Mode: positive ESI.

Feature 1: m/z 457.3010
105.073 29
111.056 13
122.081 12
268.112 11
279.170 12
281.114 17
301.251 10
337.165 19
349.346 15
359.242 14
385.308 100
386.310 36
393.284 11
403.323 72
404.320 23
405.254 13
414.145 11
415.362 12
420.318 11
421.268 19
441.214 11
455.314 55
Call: Neutral losses: CH2O2 + H2O to 393.284. Low-mass fragments fit 111.056 C5H7N2O+. tR 964 s.

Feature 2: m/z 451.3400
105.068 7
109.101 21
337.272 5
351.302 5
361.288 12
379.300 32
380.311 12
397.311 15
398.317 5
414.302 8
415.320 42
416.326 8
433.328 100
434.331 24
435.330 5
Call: Likely formula C27H46O5 ([M+H]+, ion C27H47O5+). tR 924 s.
Fragment ions: 433.328 C27H45O4+ (H2O lost) | 415.320 C27H43O3+ (2 H2O lost) | 397.311 C27H41O2+ (3 H2O lost) | 379.300 C27H39O+ (H8O4 lost) | 361.288 C27H37+ (H10O5 lost) | 351.302 C26H39+ | 337.272 C21H37O3+ | 109.101 C8H13+ | 105.068 C8H9+

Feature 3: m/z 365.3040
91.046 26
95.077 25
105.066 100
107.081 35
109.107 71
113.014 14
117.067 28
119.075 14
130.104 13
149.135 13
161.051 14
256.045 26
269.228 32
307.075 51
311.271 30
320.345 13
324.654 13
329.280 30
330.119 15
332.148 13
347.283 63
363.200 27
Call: Neutral losses: 2 H2O to 329.280, 3 H2O to 311.271. tR 889 s.

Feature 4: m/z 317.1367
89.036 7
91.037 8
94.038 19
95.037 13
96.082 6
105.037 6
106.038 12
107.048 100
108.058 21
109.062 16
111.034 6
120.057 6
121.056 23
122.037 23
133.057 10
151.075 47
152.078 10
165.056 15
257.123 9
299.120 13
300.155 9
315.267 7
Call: Likely formula C18H20O5 ([M+H]+, ion C18H21O5+). tR 954 s.
Fragment ions: 151.075 C9H11O2+ | 107.048 C7H7O+ | 91.037 C3H7O3+

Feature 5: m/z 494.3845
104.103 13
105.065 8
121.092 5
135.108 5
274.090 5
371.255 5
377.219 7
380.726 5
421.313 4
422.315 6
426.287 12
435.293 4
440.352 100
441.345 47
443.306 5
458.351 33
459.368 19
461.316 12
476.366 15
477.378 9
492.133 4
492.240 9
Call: Best ion formula, uncertain: C29H52NO5+. tR 907 s.
Fragment ions: 476.366 C29H50NO4+ (H2O lost) | 440.352 C29H46NO2+ (3 H2O lost)

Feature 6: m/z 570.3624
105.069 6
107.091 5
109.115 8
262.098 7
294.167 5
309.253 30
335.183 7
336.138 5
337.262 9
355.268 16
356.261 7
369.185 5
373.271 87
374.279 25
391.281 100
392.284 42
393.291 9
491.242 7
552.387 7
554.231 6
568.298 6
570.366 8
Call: Best ion formula, uncertain: C30H52NO9+. tR 896 s.
Fragment ions: 570.366 C30H52NO9+ precursor | 391.281 C24H39O4+ | 373.271 C24H37O3+ | 369.185 C19H29O7+ | 335.183 C19H27O5+ | 309.253 C23H33+ | 294.167 C16H24NO4+ | 105.069 C8H9+

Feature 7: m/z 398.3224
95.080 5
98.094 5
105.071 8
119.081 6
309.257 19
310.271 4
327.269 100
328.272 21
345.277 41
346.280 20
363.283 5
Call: Formula candidates: C23H44NO4+, score 0.17. tR 925 s.

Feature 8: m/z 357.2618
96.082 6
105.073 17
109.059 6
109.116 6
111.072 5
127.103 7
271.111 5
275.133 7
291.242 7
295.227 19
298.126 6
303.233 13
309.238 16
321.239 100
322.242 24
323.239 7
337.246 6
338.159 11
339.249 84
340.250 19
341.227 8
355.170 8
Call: Best ion formula, uncertain: C20H37O5+. tR 942 s.
Fragment ions: 341.227 C19H33O5+ (CH4 lost) | 339.249 C20H35O4+ (H2O lost) | 321.239 C20H33O3+ (2 H2O lost) | 309.238 C19H33O3+ (CH4O2 lost) | 303.233 C20H31O2+ (3 H2O lost) | 295.227 C18H31O3+ (C2H6O2 lost)

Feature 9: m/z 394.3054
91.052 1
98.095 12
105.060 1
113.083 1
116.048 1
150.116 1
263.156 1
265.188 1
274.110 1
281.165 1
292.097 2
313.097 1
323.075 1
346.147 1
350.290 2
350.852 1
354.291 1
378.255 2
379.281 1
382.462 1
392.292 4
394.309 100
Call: Low-mass fragments fit 98.095 C6H12N+. Formula candidates: C22H40N3O3+, score 0.08. tR 942 s.

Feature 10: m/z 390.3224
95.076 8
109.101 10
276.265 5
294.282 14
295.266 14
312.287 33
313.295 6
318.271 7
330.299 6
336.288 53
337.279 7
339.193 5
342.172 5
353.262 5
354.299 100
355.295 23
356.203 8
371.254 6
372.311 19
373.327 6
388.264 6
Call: Likely formula C21H43NO5 ([M+H]+, ion C21H44NO5+). tR 934 s.
Fragment ions: 372.311 C21H42NO4+ (H2O lost) | 354.299 C21H40NO3+ (2 H2O lost) | 336.288 C21H38NO2+ (3 H2O lost) | 330.299 C19H40NO3+ (C2H4O2 lost) | 312.287 C19H38NO2+ (C2H6O3 lost) | 276.265 C19H34N+ | 109.101 C8H13+

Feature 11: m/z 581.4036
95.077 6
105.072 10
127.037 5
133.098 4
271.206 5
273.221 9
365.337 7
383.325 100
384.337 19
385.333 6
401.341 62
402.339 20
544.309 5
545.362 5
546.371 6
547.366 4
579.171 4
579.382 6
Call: Best ion formula, uncertain: C33H57O8+. tR 971 s.
Fragment ions: 547.366 C32H51O7+ (CH6O lost) | 401.341 C27H45O2+ | 385.333 C23H45O4+ | 383.325 C27H43O+ | 365.337 C24H45O2+ | 273.221 C19H29O+ | 271.206 C19H27O+ | 127.037 C6H7O3+

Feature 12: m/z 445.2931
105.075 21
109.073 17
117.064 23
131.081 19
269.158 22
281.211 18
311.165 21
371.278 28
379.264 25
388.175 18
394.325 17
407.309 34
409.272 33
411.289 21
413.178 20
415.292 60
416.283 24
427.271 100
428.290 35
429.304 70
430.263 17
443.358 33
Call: Neutral losses: 2 H2O to 409.272. Low-mass fragments fit 117.064 C4H9N2O2+. tR 919 s.

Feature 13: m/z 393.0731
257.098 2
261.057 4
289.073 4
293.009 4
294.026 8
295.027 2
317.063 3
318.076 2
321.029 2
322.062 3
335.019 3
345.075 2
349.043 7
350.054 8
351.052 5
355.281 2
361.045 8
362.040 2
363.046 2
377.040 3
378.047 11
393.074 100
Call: Neutral losses: CH4O to 361.045. tR 910 s.

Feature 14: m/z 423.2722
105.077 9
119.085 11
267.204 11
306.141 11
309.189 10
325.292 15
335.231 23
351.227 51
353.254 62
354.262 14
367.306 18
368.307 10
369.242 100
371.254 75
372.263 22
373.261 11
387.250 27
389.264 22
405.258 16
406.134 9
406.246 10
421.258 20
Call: Neutral losses: H2O to 405.258, 2 H2O to 387.250, 3 H2O to 369.242, H3PO4 to 325.292. tR 883 s.

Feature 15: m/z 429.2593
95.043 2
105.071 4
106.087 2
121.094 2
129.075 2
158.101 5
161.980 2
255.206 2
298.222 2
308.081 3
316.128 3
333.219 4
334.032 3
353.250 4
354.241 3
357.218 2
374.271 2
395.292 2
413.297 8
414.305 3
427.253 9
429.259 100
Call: Best ion formula, uncertain: C24H38NaO5+. This ion alone may not settle the call. tR 911 s.

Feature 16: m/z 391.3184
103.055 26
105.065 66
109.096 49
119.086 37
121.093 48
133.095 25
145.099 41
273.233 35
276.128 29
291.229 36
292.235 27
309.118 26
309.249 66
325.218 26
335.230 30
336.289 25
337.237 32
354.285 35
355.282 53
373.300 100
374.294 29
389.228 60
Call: Low-mass fragments fit 133.095 C5H13N2O2+. tR 973 s.

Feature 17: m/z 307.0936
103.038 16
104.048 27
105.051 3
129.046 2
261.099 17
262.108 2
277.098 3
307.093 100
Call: Low-mass fragments fit 103.038 C4H7O3+. tR 891 s.

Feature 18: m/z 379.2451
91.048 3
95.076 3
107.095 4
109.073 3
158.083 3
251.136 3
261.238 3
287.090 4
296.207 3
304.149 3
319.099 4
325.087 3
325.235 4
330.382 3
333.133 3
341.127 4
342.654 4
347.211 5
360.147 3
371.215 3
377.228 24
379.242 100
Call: Best ion formula, uncertain: C20H36NaO5+. This ion alone may not settle the call. tR 943 s.

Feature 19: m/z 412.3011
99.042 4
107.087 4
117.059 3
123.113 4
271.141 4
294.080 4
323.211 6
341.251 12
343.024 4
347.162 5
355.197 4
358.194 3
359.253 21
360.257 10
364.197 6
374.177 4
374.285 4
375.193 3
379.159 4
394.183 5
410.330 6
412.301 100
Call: Best ion formula, uncertain: C21H43NNaO5+. This ion alone may not settle the call. tR 934 s.

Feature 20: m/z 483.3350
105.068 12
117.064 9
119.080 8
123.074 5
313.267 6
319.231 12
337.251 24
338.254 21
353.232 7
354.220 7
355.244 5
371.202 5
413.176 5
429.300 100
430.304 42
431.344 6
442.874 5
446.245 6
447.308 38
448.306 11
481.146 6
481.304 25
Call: Best ion formula, uncertain: C27H47O7+. This ion alone may not settle the call. tR 922 s.
Fragment ions: 447.308 C27H43O5+ (2 H2O lost) | 429.300 C27H41O4+ (3 H2O lost) | 371.202 C19H31O7+ | 355.244 C20H35O5+ | 353.232 C20H33O5+ | 337.251 C24H33O+ | 105.068 C8H9+

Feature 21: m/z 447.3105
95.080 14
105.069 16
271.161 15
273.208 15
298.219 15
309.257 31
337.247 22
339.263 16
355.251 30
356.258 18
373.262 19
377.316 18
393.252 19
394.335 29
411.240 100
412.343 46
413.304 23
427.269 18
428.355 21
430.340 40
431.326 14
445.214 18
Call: Best ion formula, uncertain: C27H43O5+. Much of the strong signal is not assigned to this ion. tR 956 s.

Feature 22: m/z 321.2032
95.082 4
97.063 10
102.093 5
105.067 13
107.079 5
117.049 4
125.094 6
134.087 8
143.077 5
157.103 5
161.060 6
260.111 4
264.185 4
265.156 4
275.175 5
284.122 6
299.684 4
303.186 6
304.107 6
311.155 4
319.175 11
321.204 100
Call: Low-mass fragments fit 107.079 C3H11N2O2+. tR 979 s.

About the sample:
Organism: Bacteria (unidentified marine isolate)
Acquired on: micrOTOF-Q II
This injection: extract: ethyl acetate; insecticidal activity class: C; medium: A1 liquid medium; method: C18 reverse phase, ESI positive, micrOTOF-Q II; material: bacterial culture extract
Dataset: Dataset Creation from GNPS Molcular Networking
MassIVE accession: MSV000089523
